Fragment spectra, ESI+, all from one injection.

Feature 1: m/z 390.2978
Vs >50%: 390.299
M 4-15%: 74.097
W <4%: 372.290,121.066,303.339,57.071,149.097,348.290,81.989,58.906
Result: By mass alone: 149.097 C10H13O+, 74.097 C4H12N+. Tentative formulas, best first: C22H41NNaO3+ 0.19. Eluted at 581 s.

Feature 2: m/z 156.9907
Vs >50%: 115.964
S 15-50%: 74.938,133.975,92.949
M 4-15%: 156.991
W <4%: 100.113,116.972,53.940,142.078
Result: Likely inorganic or metal-containing ion. Confidence 0.80. Eluted at 581 s.

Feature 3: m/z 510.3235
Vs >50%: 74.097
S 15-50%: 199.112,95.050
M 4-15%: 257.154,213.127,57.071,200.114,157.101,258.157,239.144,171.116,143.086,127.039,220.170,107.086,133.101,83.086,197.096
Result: By mass alone: 157.101 C12H13+, 143.086 C11H11+, 127.039 C6H7O3+, 95.050 C6H7O+. Eluted at 588 s.

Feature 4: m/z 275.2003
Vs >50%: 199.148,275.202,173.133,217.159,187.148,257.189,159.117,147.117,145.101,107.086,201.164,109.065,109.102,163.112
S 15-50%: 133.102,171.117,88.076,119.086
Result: Mass differences fit H2O to 257.189. By mass alone: 173.133 C13H17+, 171.117 C13H15+, 163.112 C11H15O+, 159.117 C12H15+, 147.117 C11H15+, 145.101 C11H13+, 133.102 C10H13+, 119.086 C9H11+, 109.102 C8H13+, 109.065 C7H9O+, 107.086 C8H11+. Eluted at 588 s.

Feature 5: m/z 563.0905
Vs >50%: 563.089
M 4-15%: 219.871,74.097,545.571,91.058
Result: Likely siloxane background ion. A better scan would help confirm this. Confidence 0.93. Eluted at 593 s.

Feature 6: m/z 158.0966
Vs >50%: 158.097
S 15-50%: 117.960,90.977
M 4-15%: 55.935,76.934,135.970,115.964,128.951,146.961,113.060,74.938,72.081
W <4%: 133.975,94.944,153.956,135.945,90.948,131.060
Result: Ion formula probably C11H12N+. May be an in-source fragment. Eluted at 595 s.

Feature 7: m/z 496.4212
Vs >50%: 74.097
M 4-15%: 218.274,89.060,57.071 [C4H9+],135.039,303.338,271.834,187.233,442.883,220.753,334.814
Result: The ion is C26H58NO7+. Class: Organooxygen compounds. A better scan would help confirm this. Confidence 0.96. Eluted at 597 s.

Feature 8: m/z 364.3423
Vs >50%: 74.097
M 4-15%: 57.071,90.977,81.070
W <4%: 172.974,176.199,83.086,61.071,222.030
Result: By mass alone: 81.070 C6H9+, 74.097 C4H12N+. Eluted at 598 s.

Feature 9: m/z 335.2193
Vs >50%: 335.219 [C18H32NaO4+ (precursor)]
M 4-15%: 303.323,95.086 [C7H11+],168.081,81.070 [C6H9+],57.071 [C4H9+],159.075,314.260,67.055 [C5H7+],93.071 [C7H9+]
Result: Ion formula probably C18H32NaO4+. This spectrum alone may not be enough to confirm it. Confidence 0.70. Eluted at 606 s.

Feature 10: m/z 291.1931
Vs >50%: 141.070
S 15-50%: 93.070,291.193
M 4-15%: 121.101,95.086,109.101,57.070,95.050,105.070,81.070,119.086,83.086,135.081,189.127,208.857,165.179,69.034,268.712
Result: Ion formula probably C16H28NaO3+. Eluted at 609 s.

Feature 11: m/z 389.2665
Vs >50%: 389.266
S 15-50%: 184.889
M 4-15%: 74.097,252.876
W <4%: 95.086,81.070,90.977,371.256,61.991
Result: By mass alone: 95.086 C7H11+, 81.070 C6H9+. Eluted at 613 s.

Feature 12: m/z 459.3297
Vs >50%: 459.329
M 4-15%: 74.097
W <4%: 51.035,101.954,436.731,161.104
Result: The ion is C23H48NaO7+. Another ion of the same compound would help confirm this. Eluted at 614 s.

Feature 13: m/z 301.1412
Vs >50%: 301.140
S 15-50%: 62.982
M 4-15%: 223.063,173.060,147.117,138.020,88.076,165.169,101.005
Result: Ion formula probably C16H22NaO4+. A better scan would help confirm this. Eluted at 615 s.

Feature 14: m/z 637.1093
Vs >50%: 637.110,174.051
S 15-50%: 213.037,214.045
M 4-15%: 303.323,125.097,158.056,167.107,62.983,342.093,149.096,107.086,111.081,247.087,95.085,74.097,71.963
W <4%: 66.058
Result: By mass alone: 167.107 C10H15O2+, 149.096 C10H13O+, 111.081 C7H11O+, 107.086 C8H11+, 95.085 C7H11+. Eluted at 617 s.

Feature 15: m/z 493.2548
Vs >50%: 74.097 [C4H12N+]
S 15-50%: 237.087 [C11H13N2O4+],136.039 [C7H6NO2+],216.824
M 4-15%: 57.071 [C4H9+],90.977,303.336,285.696,175.113 [C12H15O+],143.143 [C9H19O+],448.366,75.100,139.872,67.034,99.029
Result: [M+H]+ of C25H36N2O8; a weak lead is CCCCC1C(=O)OC(C)C(NC(=O)c2cccc(N)c2O)C(=O)OC(C)C1OC(=O)CC(C)C or something close to it. Class: Carboxylic acids and derivatives. A better scan would help confirm this. Confidence 0.51. Eluted at 624 s.
Structure candidates for C25H36N2O8 [M+H]+, most likely first: CCCCC1C(=O)OC(C)C(NC(=O)c2cccc(N)c2O)C(=O)OC(C)C1OC(=O)CC(C)C (0.35); CCCCC1C(=O)OC(C)C(NC(=O)c2cccc(N)c2O)C(=O)OC(C)C1OC(=O)C(C)CC (in silico) (0.03); other (0.62)

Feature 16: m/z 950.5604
Vs >50%: 950.560 [C52H81NNaO13+ (precursor)]
S 15-50%: 423.252 [C25H36NaO4+],209.042 [C8H10NaO5+]
M 4-15%: 882.476,467.241 [C26H36NaO6+],881.471,345.205 [C19H30NaO4+],441.263 [C25H38NaO5+],628.346 [C33H51NNaO9+],395.256 [C24H36NaO3+],409.237 [C24H34NaO4+],621.415,455.280 [C28H39O5+],320.111 [C14H19NNaO6+],223.058 [C9H12NaO5+],205.120 [C11H18NaO2+],299.196,745.464 [C38H67NO13+•]
Result: Ion C52H81NNaO13+, likely [M+Na]+ of C52H81NO13; structure open. Confidence 0.96. Eluted at 627 s.
Structure candidates for C52H81NO13 [M+Na]+, most likely first: COC1CC2CCC(C)C(O)(O2)C(=O)C(=O)N2CCCCC2C(=O)OC(C(C)CC2CCC(O)C(OC)C2)CC(=O)C(C)C=C(C)C(OC)C(OC)C(=O)C(C)CC(C)C=CC=CC=C1C (0.05); COC1CC2CCC(C)C(O)(O2)C(=O)C(=O)N2CCCCC2C(=O)OC(C(C)CC2CCC(O)C(OC)C2)CC(=O)C(C)=CC(C)C(O)C(OC)C(=O)C(C)CCC(C)C=CC=CC=C1C (0.04); Homorapamycin B, CCC1C=CC=CC=C(C)C(OC)CC2CCC(C)C(O)(O2)C(=O)C(=O)N2CCCCC2C(=O)OC(C(C)CC2CCC(O)C(OC)C2)CC(=O)C(C)C=C(C)C(O)C(OC)C(=O)C(C)C1 (0.03); other (0.88)

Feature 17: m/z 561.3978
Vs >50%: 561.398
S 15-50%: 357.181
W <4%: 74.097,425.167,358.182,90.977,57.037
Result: The ion is C28H58NaO9+. Another ion of the same compound would help confirm this. Eluted at 629 s.

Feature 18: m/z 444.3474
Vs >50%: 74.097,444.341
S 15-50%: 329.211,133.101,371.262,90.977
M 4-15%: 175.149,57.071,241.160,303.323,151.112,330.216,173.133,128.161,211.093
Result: By mass alone: 151.112 C10H15O+, 133.101 C10H13+. Eluted at 630 s.

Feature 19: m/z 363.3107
Vs >50%: 89.060,90.977
S 15-50%: 57.071 [C4H9+],71.086 [C5H11+],158.964,133.086,85.102 [C6H13+]
M 4-15%: 195.123 [C8H19O5+ (C12H24 lost)],151.097 [C6H15O4+],107.071 [C4H11O3+]
W <4%: 177.113,73.066,130.087,226.952,69.071
Result: [M+H]+ of C20H42O5; a weak lead is 3,6,9,12-Tetraoxatetracosan-1-ol, CCCCCCCCCCCCOCCOCCOCCOCCO or something close to it. Class: Organooxygen compounds. Confidence 0.60. Eluted at 633 s.
Structure candidates for C20H42O5 [M+H]+, most likely first: 3,6,9,12-Tetraoxatetracosan-1-ol, CCCCCCCCCCCCOCCOCCOCCOCCO (0.60); 2-[2-[2-[2-(3-methylundecoxy)ethoxy]ethoxy]ethoxy]ethanol, CCCCCCCCC(C)CCOCCOCCOCCOCCO (0.04); 2-[2-[2-[2-(5-methylundecoxy)ethoxy]ethoxy]ethoxy]ethanol, CCCCCCC(C)CCCCOCCOCCOCCOCCO (0.03); other (0.33)

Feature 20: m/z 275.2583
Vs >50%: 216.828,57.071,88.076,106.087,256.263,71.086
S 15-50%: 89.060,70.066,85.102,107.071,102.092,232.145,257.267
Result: By mass alone: 107.071 C4H11O3+, 89.060 C4H9O2+, 71.086 C5H11+. Commonly read as 89.060 (polyethylene glycol unit), though other structures fit. Eluted at 634 s.

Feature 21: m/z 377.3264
Vs >50%: 89.060
S 15-50%: 133.086,195.123 [C8H19O5+ (C13H26 lost)]
M 4-15%: 151.097 [C6H15O4+],107.071 [C4H11O3+],57.071 [C4H9+],71.086 [C5H11+],177.113
W <4%: 85.102,90.977,90.064,74.097
Result: [M+H]+ of C21H44O5; a weak lead is 2-[2-[2-(2-tridecoxyethoxy)ethoxy]ethoxy]ethanol, CCCCCCCCCCCCCOCCOCCOCCOCCO or something close to it. Class: Organooxygen compounds. Confidence 0.58. Eluted at 641 s.
Structure candidates for C21H44O5 [M+H]+, most likely first: 2-[2-[2-(2-tridecoxyethoxy)ethoxy]ethoxy]ethanol, CCCCCCCCCCCCCOCCOCCOCCOCCO (0.58); other (0.42)

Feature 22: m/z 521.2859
Vs >50%: 237.087 [C11H13N2O4+],136.039 [C7H6NO2+]
S 15-50%: 74.097 [C4H12N+]
M 4-15%: 191.082 [C10H11N2O2+],317.206,209.091,74.060 [C3H8NO+],154.051 [C7H8NO3+],89.060,417.794,185.237,90.000,303.316,303.090,495.498
W <4%: 171.218
Result: [M+H]+ of C27H40N2O8; a weak lead is CCCCCCC1C(=O)OC(C)C(NC(=O)c2cccc(N)c2O)C(=O)OC(C)C1OC(=O)CC(C)C or something close to it. Class: Carboxylic acids and derivatives. Confidence 0.52. Eluted at 642 s.
Structure candidates for C27H40N2O8 [M+H]+, most likely first: CCCCCCC1C(=O)OC(C)C(NC(=O)c2cccc(N)c2O)C(=O)OC(C)C1OC(=O)CC(C)C (0.17); Deformylated antimycin A1a, CCCCCCC1C(=O)OC(C)C(NC(=O)c2cccc(N)c2O)C(=O)OC(C)C1OC(=O)C(C)CC (0.05); other (0.78)

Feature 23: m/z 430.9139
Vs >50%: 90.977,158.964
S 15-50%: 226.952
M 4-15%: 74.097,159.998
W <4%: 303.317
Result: Probably not a sample metabolite as such: salt cluster ion, C6H6O12Na7+. Confidence 0.84. Eluted at 643 s.

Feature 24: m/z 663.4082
Vs >50%: 645.397 [C35H58NaO9+ (H2O lost)],151.075 [C9H11O2+],123.081 [C8H11O+],95.086 [C7H11+]
S 15-50%: 163.112 [C11H15O+],272.056,107.086 [C8H11+],461.289,646.400,109.065 [C7H9O+],627.383,501.319 [C28H46NaO6+ (C7H14O4 lost)],95.049 [C6H7O+],179.106,111.081 [C7H11O+],93.070 [C7H9+],479.295,74.097
Result: Ion formula probably C35H60NaO10+. A better scan would help confirm this. Confidence 0.73. Eluted at 644 s.

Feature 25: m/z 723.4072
Vs >50%: 691.383 [C39H56NaO9+ (CH4O lost)]
S 15-50%: 692.387
M 4-15%: 723.402 [C40H60NaO10+ (precursor)]
W <4%: 255.232,673.367,303.341,459.249,59.050,691.527
Result: Ion formula probably C40H60NaO10+. A better scan would help confirm this. Confidence 0.69. Eluted at 653 s.

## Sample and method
Instrument: Q Exactive HF
Preparation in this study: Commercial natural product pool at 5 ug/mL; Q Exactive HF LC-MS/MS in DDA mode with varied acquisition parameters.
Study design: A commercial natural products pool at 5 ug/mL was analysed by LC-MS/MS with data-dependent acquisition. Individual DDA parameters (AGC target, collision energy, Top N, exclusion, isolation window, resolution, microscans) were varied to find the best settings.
Dose: 5 ug/mL
Method: DDA, isolation window setting 2
Material: commercial natural products pool
Data set: LC-MS/MS DDA Method Optimization Natural Products
